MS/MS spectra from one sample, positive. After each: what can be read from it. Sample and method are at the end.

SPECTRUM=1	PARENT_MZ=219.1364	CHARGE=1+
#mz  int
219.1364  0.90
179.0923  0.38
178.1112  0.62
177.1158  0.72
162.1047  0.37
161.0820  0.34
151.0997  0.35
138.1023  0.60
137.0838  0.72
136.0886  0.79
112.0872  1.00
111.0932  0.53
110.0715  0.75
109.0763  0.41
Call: Best ion formula, uncertain: C10H15N6+. Another ion of the same compound would help confirm this. RT 9.0 min.

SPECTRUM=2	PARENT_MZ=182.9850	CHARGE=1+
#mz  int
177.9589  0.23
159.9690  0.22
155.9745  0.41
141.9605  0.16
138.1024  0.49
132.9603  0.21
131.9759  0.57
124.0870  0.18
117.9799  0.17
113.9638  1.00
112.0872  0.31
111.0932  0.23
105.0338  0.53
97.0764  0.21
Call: Reads as inorganic or metal-containing ion. A better scan would help confirm this. RT 8.9 min.

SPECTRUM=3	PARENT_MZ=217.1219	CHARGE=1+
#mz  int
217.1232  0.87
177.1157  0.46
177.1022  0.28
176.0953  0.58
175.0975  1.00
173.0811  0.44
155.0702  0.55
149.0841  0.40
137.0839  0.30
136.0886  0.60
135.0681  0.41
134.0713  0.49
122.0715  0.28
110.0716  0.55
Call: Best ion formula, uncertain: C14H17O2+. This spectrum alone may not be enough to confirm it. Some main peaks are unassigned, so the spectrum may be mixed. RT 9.0 min.

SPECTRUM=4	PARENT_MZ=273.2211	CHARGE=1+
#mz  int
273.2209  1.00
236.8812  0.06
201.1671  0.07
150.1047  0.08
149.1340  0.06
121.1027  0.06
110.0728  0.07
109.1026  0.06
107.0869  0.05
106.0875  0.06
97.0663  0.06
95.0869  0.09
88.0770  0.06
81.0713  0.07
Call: Best ion formula, uncertain: C19H29O+. RT 8.9 min.

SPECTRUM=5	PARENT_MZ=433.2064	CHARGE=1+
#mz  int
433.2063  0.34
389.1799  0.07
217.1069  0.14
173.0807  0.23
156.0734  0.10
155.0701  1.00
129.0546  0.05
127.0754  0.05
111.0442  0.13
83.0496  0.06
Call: Tentatively 1,4,7,14,17,20-hexaoxacyclohexacosane-8,13,21,26-tetrone, O=C1CCCCC(=O)OCCOCCOC(=O)CCCCC(=O)OCCOCCO1 (C20H32O10, [M+H]+). Likely class: Carboxylic acids and derivatives. RT 8.9 min.
Possible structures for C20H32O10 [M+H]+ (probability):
- 1,4,7,14,17,20-hexaoxacyclohexacosane-8,13,21,26-tetrone, O=C1CCCCC(=O)OCCOCCOC(=O)CCCCC(=O)OCCOCCO1 (0.67)
- none of these (0.33)

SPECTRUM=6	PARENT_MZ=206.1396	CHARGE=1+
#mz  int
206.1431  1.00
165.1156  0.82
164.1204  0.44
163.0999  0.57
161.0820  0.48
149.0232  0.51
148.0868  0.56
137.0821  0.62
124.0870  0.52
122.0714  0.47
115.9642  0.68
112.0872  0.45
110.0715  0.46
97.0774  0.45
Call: Losses from the precursor: C2H7N to 161.0820. By mass alone: 148.0868 C8H10N3+, 124.0870 C6H10N3+, 122.0714 C6H8N3+, 112.0872 C5H10N3+, 110.0715 C5H8N3+. Often a marker: 110.0715 (histidine immonium); isomers are possible. No confident formula. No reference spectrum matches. RT 8.9 min.

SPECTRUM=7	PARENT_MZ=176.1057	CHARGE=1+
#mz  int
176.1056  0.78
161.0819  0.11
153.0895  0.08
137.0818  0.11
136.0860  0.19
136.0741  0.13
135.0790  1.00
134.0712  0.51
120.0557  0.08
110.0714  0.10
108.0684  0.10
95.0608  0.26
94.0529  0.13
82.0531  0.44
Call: By mass alone: 134.0712 C7H8N3+, 120.0557 C6H6N3+, 110.0714 C5H8N3+. No confident formula. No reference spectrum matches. RT 9.0 min.

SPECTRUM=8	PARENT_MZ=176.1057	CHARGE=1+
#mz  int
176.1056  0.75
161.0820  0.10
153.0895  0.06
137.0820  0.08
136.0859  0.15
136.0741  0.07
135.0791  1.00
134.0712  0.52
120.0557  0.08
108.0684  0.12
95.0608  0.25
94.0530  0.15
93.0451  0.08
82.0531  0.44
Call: By mass alone: 134.0712 C7H8N3+, 120.0557 C6H6N3+. No confident formula. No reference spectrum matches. RT 8.9 min.

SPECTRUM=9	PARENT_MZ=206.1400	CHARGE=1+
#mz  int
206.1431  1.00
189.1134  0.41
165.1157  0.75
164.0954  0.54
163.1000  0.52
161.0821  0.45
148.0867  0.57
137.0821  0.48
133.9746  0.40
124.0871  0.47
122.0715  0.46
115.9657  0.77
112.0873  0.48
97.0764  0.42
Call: Losses from the precursor: C2H7N to 161.0821. By mass alone: 124.0871 C6H10N3+, 122.0715 C6H8N3+, 112.0873 C5H10N3+, 97.0764 C5H9N2+. No confident formula. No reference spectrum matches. RT 9.0 min.

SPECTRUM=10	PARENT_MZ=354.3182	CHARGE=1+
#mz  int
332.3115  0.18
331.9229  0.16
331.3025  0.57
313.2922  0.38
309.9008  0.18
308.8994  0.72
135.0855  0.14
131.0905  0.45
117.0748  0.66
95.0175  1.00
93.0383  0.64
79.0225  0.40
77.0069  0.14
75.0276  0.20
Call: No confident formula. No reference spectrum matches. RT 8.8 min.

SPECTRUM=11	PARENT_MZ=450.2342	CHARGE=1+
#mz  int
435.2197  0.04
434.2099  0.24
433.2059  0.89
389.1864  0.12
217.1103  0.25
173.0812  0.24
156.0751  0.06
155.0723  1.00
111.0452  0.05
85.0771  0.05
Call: Best ion formula, uncertain: C20H36NO10+. Another ion of the same compound would help confirm this. RT 9.0 min.

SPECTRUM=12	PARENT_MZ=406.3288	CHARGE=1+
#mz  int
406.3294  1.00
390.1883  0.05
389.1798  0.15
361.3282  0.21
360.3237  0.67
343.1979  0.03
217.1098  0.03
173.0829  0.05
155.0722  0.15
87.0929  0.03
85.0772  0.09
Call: Best ion formula, uncertain: C23H45NNaO3+. Another ion of the same compound would help confirm this. RT 9.0 min.

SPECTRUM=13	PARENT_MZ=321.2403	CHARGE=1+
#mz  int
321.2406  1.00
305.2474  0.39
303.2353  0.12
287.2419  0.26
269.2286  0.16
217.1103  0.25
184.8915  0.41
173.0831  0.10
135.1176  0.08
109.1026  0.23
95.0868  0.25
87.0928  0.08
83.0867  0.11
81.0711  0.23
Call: Best ion formula, uncertain: C18H34NaO3+. A better scan would help confirm this. RT 8.8 min.

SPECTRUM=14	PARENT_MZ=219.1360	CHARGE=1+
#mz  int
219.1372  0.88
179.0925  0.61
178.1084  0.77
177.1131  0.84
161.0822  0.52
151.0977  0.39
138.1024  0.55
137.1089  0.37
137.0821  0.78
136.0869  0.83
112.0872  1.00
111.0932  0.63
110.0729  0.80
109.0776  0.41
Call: Best ion formula, uncertain: C10H15N6+. A better scan would help confirm this. RT 8.9 min.

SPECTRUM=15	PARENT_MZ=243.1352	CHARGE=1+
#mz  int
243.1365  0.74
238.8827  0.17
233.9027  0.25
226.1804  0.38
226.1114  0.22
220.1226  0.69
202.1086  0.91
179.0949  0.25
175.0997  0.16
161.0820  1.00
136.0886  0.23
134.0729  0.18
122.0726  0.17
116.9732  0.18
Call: Ion formula C12H15N6+; adduct and structure open. Another ion of the same compound would help confirm this. RT 8.8 min.

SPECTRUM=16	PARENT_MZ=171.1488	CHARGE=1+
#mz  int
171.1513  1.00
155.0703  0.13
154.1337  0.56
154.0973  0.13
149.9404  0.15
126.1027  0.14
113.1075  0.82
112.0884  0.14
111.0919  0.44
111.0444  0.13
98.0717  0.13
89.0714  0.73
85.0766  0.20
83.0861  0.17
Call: Ion C9H19N2O+, likely [M+H]+ of C9H18N2O; structure open. A better scan would help confirm this. RT 8.9 min.

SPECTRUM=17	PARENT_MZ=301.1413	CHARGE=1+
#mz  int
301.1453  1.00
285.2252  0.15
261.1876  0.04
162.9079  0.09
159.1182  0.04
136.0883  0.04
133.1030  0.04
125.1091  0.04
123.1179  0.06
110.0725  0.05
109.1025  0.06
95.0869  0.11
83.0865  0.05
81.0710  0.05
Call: Losses from the precursor: C6H8O6 to 125.1091. By mass alone: 159.1182 C12H15+, 123.1179 C9H15+, 109.1025 C8H13+, 83.0865 C6H11+, 81.0710 C6H9+. No confident formula. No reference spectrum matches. RT 8.8 min.

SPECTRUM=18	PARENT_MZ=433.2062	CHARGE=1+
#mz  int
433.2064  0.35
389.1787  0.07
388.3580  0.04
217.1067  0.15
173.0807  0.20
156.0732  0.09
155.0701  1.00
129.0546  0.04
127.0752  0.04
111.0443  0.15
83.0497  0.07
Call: Tentatively 1,4,7,14,17,20-hexaoxacyclohexacosane-8,13,21,26-tetrone, O=C1CCCCC(=O)OCCOCCOC(=O)CCCCC(=O)OCCOCCO1 (C20H32O10, [M+H]+). Likely class: Carboxylic acids and derivatives. RT 9.0 min.
Possible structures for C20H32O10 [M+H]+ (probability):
- 1,4,7,14,17,20-hexaoxacyclohexacosane-8,13,21,26-tetrone, O=C1CCCCC(=O)OCCOCCOC(=O)CCCCC(=O)OCCOCCO1 (0.67)
- none of these (0.33)

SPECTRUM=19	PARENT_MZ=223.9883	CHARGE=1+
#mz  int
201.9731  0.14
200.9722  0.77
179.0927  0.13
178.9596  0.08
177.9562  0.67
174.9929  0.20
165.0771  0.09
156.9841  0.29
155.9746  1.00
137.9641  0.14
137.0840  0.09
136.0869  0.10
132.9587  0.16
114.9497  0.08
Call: Reads as inorganic or metal-containing ion. RT 8.8 min.

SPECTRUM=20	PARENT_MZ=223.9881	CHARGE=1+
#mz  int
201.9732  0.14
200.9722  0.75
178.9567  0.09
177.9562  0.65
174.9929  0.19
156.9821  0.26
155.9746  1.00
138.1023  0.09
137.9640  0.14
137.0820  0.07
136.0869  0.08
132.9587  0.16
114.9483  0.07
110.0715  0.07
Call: Reads as inorganic or metal-containing ion. RT 9.0 min.

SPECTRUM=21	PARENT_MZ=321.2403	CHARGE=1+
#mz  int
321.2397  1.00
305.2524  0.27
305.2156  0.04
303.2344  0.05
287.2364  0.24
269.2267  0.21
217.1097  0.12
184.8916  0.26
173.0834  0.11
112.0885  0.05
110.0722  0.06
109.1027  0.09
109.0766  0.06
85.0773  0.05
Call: Best ion formula, uncertain: C18H34NaO3+. A better scan would help confirm this. RT 9.0 min.

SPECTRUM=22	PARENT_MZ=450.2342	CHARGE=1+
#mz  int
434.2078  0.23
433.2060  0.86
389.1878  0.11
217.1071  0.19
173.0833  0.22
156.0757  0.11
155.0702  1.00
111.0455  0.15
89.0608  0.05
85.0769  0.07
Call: Best ion formula, uncertain: C20H36NO10+. Another ion of the same compound would help confirm this. RT 8.9 min.

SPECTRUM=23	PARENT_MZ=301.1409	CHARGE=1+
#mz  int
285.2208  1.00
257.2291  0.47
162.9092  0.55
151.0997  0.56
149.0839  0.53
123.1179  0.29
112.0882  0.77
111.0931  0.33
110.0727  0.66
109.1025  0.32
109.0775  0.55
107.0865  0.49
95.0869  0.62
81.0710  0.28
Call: By mass alone: 123.1179 C9H15+, 109.1025 C8H13+, 107.0865 C8H11+, 81.0710 C6H9+. No confident formula. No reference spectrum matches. RT 8.9 min.

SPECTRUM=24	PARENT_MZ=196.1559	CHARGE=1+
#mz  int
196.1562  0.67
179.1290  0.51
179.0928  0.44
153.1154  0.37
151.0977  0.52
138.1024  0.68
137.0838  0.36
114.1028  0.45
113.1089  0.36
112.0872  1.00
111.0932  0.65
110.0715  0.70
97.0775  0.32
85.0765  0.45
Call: Losses from the precursor: C3H9N to 137.0838. Ion formula C9H18N5+; adduct and structure open. A better scan would help confirm this. RT 9.0 min.

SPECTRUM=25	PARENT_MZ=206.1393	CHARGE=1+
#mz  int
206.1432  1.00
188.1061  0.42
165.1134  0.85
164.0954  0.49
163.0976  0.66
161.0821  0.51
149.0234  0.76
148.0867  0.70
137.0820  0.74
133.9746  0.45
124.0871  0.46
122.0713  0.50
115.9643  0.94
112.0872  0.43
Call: Losses from the precursor: C2H7N to 161.0821. By mass alone: 148.0867 C8H10N3+, 124.0871 C6H10N3+, 122.0713 C6H8N3+, 112.0872 C5H10N3+. No confident formula. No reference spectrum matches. RT 8.8 min.

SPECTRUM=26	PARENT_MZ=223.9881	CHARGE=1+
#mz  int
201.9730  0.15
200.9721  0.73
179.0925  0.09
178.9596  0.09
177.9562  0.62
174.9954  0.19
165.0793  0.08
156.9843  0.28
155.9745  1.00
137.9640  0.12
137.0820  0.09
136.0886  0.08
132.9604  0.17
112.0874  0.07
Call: Reads as inorganic or metal-containing ion. RT 8.9 min.

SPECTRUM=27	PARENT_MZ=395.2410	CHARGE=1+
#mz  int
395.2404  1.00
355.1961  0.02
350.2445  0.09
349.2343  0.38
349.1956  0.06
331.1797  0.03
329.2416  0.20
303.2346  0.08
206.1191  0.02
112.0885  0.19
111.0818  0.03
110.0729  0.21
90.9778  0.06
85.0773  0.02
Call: By mass alone: 111.0818 C7H11O+, 85.0773 C4H9N2+. No confident formula. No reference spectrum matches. RT 8.9 min.

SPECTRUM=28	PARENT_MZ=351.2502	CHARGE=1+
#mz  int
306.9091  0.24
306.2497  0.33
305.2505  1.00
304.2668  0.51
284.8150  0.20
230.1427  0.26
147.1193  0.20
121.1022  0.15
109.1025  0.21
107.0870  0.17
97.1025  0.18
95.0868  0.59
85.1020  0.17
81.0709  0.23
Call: By mass alone: 121.1022 C9H13+, 109.1025 C8H13+, 95.0868 C7H11+, 85.1020 C6H13+, 81.0709 C6H9+. No confident formula. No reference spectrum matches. RT 8.9 min.

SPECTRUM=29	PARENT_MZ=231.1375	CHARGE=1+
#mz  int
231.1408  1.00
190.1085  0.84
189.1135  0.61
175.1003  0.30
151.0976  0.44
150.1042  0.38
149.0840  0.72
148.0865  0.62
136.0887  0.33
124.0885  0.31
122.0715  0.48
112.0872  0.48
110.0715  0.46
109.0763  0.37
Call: By mass alone: 122.0715 C6H8N3+, 112.0872 C5H10N3+, 110.0715 C5H8N3+, 109.0763 C6H9N2+. Often a marker: 110.0715 (histidine immonium); isomers are possible. No confident formula. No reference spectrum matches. RT 9.0 min.

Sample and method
Species: Homo sapiens
Mass spectrometer: Q Exactive
Study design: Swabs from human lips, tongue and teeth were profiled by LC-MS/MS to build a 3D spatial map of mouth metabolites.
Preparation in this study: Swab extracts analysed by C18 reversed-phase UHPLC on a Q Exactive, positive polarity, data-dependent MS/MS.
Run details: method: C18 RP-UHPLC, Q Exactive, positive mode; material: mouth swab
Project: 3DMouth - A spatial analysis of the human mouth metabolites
